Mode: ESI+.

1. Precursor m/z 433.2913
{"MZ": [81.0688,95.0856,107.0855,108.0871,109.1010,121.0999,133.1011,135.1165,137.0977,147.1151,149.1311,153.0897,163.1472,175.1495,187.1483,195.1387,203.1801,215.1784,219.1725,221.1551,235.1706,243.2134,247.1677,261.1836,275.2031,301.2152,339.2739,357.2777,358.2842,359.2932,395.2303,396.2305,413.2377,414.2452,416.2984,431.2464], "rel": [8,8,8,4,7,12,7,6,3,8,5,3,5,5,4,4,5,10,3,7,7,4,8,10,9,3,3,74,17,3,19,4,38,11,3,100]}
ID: The ion is C24H42NaO5+. Another ion of the same compound would help confirm this. Much of the strong signal is not assigned to this ion. It comes off at 5.9 min.

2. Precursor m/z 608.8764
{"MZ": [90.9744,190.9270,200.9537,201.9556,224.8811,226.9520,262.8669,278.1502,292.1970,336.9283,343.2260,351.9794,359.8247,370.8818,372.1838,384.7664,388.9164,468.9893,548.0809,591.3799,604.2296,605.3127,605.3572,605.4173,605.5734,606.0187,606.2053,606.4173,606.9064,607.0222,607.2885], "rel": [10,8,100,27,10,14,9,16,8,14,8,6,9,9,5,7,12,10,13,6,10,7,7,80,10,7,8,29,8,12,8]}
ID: Likely inorganic or metal-containing ion. This scan alone may not settle the call. (p = 0.71). It comes off at 6.7 min.

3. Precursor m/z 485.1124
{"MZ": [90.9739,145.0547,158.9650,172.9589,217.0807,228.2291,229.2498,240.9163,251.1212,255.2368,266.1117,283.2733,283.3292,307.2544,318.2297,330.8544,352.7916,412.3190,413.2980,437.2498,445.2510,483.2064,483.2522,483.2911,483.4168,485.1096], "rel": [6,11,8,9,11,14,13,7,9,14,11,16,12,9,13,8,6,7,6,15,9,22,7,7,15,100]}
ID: Best ion formula, uncertain: C23H21F3N2NaO3S+. Another ion of the same compound would help confirm this. It comes off at 6.8 min.

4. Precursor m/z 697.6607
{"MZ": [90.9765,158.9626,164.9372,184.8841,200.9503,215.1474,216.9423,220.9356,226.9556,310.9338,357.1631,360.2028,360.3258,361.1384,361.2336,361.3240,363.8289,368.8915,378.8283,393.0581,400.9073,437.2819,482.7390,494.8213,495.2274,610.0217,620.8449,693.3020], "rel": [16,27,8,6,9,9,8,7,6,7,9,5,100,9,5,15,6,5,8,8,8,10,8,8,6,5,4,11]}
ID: Best ion formula, uncertain: C44H86N2NaO2+. This scan alone may not settle the call. (p = 0.89). It comes off at 6.4 min.

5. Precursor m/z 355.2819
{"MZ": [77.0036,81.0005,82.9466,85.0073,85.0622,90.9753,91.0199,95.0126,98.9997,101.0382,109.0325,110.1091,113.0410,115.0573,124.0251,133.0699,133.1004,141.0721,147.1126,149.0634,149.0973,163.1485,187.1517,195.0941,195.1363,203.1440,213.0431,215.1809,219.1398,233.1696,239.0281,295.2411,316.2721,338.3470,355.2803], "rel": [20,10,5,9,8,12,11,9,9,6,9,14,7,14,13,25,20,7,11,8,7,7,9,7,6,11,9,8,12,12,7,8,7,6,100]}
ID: Low-mass fragments fit 147.1126 C6H15N2O2+, 133.1004 C10H13+, 101.0382 C8H5+, 95.0126 C5H3O2+. It comes off at 6.7 min.

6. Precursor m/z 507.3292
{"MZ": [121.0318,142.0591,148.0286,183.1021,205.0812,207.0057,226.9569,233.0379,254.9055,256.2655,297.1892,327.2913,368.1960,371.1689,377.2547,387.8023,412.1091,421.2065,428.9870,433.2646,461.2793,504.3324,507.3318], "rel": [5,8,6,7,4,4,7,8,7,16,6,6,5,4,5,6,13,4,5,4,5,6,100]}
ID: Best ion formula, uncertain: C29H47O7+. This scan alone may not settle the call. It comes off at 6.6 min.

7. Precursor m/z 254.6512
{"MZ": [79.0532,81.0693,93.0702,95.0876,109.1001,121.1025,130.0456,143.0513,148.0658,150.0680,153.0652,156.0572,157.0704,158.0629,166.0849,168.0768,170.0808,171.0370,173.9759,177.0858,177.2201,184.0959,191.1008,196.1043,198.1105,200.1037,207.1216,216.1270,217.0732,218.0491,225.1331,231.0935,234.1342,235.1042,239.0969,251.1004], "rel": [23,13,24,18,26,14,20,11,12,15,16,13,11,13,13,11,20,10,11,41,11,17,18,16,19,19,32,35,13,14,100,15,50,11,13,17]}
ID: No confident match or formula. It comes off at 6.0 min.

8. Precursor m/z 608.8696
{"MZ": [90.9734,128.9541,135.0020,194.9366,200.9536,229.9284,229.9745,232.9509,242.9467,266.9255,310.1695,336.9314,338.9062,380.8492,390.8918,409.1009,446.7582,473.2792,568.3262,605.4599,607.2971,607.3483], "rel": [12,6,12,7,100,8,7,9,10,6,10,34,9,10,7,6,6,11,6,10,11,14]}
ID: Likely inorganic or metal-containing ion. (p = 0.65). It comes off at 6.4 min.

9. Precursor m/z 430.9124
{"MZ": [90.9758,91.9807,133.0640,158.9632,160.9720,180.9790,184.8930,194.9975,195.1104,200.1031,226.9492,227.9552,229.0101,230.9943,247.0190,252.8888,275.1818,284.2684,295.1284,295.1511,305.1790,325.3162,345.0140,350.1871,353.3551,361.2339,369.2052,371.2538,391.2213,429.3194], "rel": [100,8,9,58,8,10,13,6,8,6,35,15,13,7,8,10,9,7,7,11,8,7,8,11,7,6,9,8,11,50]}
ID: Likely inorganic or metal-containing ion. This scan alone may not settle the call. (p = 0.69). It comes off at 6.8 min.

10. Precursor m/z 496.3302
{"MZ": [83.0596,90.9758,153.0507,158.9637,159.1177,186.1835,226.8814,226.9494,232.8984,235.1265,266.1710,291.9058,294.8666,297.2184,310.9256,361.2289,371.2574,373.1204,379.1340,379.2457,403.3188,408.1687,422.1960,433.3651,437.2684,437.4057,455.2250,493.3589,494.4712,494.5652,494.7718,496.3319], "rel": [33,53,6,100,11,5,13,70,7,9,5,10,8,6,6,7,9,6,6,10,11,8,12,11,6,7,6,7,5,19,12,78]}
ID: Low-mass fragments fit 159.1177 C12H15+, 83.0596 C4H7N2+. It comes off at 6.7 min.

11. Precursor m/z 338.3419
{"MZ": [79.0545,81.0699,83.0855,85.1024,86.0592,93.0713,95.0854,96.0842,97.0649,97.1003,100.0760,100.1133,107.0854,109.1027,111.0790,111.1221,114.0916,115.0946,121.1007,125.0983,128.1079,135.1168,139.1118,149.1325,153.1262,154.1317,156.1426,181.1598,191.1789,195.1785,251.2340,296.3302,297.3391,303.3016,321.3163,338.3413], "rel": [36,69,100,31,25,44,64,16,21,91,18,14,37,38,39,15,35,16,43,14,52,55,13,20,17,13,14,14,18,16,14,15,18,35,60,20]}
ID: Ion C22H44NO+, likely [M+H]+ of C22H43NO; structure open. Class: Fatty Acyls. (p = 0.94). It comes off at 6.4 min.
Assigned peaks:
  79.0545 = C6H7+
  81.0699 = C6H9+
  83.0855 = C6H11+
  86.0592 = C4H8NO+
  95.0854 = C7H11+
  97.0649 = C6H9O+
  97.1003 = C7H13+
  100.0760 = C5H10NO+
  107.0854 = C8H11+
  114.0916 = C6H12NO+
  121.1007 = C9H13+
  128.1079 = C7H14NO+
  135.1168 = C10H15+
  139.1118 = C9H15O+ (C13H29N lost)
  149.1325 = C11H17+ (C11H27NO lost)
  296.3302 = C20H42N+ (C2H2O lost)
  321.3163 = C22H41O+ (NH3 lost)
  338.3413 = precursor

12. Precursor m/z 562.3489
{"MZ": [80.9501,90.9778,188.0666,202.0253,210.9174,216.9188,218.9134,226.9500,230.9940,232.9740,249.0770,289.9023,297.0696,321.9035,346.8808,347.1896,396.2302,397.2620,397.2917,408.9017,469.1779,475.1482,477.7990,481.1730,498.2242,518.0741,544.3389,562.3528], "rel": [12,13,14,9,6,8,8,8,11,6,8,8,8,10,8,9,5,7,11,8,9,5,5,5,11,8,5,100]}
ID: Best ion formula, uncertain: C33H49NNaO5+. This scan alone may not settle the call. It comes off at 6.2 min.

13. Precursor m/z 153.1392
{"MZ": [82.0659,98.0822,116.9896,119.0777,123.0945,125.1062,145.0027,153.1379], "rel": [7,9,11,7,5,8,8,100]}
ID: Best ion formula, uncertain: C9H17N2+. It comes off at 6.1 min.

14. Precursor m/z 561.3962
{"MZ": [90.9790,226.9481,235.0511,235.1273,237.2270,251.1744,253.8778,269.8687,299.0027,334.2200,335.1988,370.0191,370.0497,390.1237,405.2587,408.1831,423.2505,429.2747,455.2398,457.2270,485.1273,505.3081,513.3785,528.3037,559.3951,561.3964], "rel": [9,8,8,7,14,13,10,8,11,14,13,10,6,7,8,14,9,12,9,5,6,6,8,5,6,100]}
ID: Best ion formula, uncertain: C28H58NaO9+. This scan alone may not settle the call. It comes off at 6.7 min.

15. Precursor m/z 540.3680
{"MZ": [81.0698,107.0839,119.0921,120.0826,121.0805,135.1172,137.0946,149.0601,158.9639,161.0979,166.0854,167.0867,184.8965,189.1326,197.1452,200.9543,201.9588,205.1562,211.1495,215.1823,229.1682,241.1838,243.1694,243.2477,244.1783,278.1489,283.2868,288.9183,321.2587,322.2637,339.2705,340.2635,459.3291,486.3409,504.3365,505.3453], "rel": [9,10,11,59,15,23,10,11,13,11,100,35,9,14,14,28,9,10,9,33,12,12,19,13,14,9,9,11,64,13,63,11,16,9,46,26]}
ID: Tentatively Phe-DCA, CC(CCC(=O)NC(Cc1ccccc1)C(=O)O)C1CCC2C3CCC4CC(O)CCC4(C)C3CC(O)C12C or a related isomer (C33H49NO5, [M+H]+). It comes off at 6.2 min.

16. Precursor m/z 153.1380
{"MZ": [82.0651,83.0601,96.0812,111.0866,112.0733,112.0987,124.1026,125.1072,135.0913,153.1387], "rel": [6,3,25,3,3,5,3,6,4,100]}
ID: Best ion formula, uncertain: C9H17N2+. (p = 0.89). It comes off at 6.8 min.
Assigned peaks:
  82.0651 = C5H8N+ (C4H9N lost)
  83.0601 = C4H7N2+ (C5H10 lost)
  96.0812 = C6H10N+ (C3H7N lost)
  125.1072 = C7H13N2+ (C2H4 lost)
  153.1387 = precursor

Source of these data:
Species: Cellulosilyticum lentocellum
Instrument: maXis
Sample: time: 72 h anaerobic incubation; method: polar C18 reverse phase, positive ESI, maXis Q-ToF; medium: reinforced clostridial medium with bile salts; material: bacterial culture; strain: Lachnospiraceae sp. CC70A; extract: methanol
Study: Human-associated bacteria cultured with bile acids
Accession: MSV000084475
